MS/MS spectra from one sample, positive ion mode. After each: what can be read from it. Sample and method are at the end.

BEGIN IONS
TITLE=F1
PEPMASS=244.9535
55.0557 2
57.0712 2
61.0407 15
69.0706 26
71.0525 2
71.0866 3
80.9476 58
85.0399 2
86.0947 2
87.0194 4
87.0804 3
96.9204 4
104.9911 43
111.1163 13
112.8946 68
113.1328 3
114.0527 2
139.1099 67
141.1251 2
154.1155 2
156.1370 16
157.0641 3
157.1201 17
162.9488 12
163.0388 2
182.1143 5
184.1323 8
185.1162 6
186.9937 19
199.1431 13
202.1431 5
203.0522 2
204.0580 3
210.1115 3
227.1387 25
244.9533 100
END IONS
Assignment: Likely inorganic or metal-containing ion. A better scan would help confirm this. RT = 23 s

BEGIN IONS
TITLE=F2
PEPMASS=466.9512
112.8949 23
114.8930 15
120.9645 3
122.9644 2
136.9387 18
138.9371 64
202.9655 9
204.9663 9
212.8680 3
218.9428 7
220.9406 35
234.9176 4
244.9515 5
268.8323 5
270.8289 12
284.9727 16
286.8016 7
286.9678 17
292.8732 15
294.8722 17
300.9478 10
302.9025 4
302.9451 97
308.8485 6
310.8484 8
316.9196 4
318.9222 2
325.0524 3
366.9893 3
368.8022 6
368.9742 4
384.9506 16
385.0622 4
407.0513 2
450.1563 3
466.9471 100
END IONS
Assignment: Likely inorganic or metal-containing ion. RT = 24 s

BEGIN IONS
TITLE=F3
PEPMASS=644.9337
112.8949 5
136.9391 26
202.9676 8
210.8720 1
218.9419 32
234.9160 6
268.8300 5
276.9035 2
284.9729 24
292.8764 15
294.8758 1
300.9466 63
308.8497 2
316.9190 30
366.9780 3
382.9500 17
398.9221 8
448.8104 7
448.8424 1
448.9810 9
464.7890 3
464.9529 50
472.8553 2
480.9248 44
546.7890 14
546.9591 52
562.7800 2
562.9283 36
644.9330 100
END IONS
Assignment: Likely inorganic or metal-containing ion. RT = 25 s

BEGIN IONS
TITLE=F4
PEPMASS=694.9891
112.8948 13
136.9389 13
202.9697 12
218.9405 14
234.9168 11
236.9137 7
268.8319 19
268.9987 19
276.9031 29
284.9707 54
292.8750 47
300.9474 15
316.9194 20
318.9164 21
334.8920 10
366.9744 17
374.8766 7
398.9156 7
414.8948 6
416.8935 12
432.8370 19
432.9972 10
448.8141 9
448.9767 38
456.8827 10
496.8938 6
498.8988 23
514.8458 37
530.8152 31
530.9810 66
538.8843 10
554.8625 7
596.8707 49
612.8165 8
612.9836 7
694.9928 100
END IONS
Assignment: Probably not a sample metabolite as such: salt cluster ion, C14H24O18PNa8+. A better scan would help confirm this. RT = 25 s

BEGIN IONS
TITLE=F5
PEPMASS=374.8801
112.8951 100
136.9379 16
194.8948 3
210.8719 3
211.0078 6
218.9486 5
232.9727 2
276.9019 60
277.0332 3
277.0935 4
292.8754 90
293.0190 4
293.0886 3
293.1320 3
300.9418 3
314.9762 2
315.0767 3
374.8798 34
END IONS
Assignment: Likely inorganic or metal-containing ion. RT = 27 s

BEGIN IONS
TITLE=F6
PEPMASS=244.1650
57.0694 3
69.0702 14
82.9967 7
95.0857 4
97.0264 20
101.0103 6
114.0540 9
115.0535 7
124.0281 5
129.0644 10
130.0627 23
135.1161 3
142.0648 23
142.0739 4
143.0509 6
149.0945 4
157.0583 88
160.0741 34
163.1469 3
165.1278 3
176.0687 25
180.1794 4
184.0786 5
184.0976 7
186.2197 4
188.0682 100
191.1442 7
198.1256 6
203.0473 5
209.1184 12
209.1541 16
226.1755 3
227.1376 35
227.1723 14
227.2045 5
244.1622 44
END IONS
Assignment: Best ion formula, uncertain: C11H22N3O3+. A better scan would help confirm this. Much of the strong signal is not assigned to this ion. RT = 31 s

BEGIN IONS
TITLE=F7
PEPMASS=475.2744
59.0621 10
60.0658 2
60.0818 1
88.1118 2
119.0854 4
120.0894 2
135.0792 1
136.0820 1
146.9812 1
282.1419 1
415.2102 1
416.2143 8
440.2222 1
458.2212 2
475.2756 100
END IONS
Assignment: Fragments with one fitting formula: 119.0854 C9H11+, 88.1118 C5H14N+, 60.0818 C3H10N+. RT = 36 s

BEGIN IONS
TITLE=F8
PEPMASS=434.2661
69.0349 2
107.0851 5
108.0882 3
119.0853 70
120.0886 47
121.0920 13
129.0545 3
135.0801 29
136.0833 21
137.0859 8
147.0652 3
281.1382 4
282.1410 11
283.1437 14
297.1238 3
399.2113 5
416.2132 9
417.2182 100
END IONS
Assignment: Fragments with one fitting formula: 119.0853 C9H11+, 107.0851 C8H11+. RT = 39 s

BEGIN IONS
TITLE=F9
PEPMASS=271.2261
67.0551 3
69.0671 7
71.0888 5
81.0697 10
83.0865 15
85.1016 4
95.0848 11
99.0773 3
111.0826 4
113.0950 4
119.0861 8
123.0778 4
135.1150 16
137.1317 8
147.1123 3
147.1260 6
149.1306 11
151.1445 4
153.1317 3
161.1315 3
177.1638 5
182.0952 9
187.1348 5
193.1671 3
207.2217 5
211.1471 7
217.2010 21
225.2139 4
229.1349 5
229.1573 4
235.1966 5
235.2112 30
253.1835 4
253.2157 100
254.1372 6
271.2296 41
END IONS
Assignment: Best ion formula, uncertain: C16H31O3+. RT = 43 s.
Fragment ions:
- 81.0697 C6H9+ loss of C10H22O3
- 83.0865 C6H11+ loss of C10H20O3
- 85.1016 C6H13+ loss of C10H18O3
- 95.0848 C7H11+ loss of C9H20O3
- 119.0861 C9H11+ loss of C7H20O3
- 137.1317 C10H17+ loss of C6H14O3
- 177.1638 C13H21+ loss of C3H10O3
- 253.2157 C16H29O2+ loss of H2O

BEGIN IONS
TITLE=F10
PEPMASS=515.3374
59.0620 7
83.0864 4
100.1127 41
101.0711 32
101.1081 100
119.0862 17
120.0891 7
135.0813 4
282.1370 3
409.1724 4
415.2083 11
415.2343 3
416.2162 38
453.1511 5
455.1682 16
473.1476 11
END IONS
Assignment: Fragments with one fitting formula: 119.0862 C9H11+, 101.1081 C5H13N2+, 101.0711 C4H9N2O+, 100.1127 C6H14N+. RT = 44 s

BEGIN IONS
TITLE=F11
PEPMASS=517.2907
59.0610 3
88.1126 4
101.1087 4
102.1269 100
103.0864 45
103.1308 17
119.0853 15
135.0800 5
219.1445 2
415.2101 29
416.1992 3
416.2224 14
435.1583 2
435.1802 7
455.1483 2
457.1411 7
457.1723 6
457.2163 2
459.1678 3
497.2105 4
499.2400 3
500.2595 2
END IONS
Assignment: Fragments with one fitting formula: 119.0853 C9H11+, 103.0864 C4H11N2O+, 102.1269 C6H16N+. RT = 47 s

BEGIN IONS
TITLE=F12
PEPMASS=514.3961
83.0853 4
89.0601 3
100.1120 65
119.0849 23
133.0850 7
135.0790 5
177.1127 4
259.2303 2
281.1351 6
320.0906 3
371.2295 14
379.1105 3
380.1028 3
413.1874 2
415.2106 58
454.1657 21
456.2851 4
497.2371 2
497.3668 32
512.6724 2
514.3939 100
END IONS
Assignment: Best ion formula, uncertain: C25H56NO9+. A better scan would help confirm this. RT = 53 s.
Fragment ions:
- 83.0853 C6H11+
- 89.0601 C4H9O2+
- 119.0849 C9H11+
- 133.0850 C6H13O3+
- 135.0790 C9H11O+
- 177.1127 C8H17O4+
- 371.2295 C16H35O9+ loss of C9H21N
- 497.3668 C25H53O9+ loss of NH3
- 514.3939 precursor

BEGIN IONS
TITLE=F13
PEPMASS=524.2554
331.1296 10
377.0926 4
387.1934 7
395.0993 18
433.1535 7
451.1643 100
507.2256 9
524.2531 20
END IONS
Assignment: Unknown. RT = 53 s

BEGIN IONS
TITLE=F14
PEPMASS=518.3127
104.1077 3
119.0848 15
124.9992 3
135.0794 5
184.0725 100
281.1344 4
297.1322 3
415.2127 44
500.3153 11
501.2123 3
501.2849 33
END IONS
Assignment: Neutral losses: NH3 to 501.2849. Formula candidates: C29H44NO7+ 0.77; C27H45NNaO7+ 0.22. If right, neutral C29H40O7, [M+NH4]+. Under C29H44NO7+: assigned ions: 501.2849 C29H41O7+, 415.2127 C24H31O6+, 135.0794 C9H11O+, 119.0848 C9H11+. RT = 55 s

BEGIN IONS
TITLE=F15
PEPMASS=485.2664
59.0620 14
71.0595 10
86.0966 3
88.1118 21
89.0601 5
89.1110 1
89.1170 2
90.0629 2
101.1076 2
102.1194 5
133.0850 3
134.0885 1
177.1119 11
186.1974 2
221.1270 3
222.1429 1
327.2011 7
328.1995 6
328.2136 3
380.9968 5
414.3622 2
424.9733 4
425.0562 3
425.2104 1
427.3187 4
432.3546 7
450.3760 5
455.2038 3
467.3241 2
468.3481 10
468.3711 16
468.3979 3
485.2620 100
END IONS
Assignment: Fragments with one fitting formula: 101.1076 C5H13N2+, 89.0601 C4H9O2+, 88.1118 C5H14N+, 86.0966 C5H12N+, 71.0595 C3H7N2+. Possible markers: 89.0601 (polyethylene glycol unit). RT = 63 s

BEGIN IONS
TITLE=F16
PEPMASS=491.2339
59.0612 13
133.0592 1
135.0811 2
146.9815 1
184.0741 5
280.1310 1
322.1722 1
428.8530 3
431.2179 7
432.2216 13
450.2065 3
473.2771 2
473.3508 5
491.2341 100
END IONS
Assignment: Fragments with one fitting formula: 135.0811 C9H11O+, 59.0612 C2H7N2+. RT = 65 s

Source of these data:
Sample origin: Mus musculus
Treatment: high-fat diet plus streptozotocin
Time: 24 weeks of age
Strain: C57BL/6
Material: plasma
Data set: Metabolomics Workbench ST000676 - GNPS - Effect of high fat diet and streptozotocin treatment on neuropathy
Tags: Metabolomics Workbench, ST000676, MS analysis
